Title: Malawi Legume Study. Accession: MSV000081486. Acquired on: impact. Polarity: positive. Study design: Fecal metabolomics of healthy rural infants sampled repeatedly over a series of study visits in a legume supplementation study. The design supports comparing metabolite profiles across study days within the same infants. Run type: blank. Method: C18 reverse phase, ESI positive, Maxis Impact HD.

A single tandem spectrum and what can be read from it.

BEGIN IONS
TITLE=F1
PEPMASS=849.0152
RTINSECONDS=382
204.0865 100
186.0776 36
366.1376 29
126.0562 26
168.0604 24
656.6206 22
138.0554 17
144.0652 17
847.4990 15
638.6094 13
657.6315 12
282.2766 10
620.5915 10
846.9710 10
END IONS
Low-mass fragments fit 144.0652 C6H10NO3+, 126.0562 C6H8NO2+. Formula: undetermined. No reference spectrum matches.
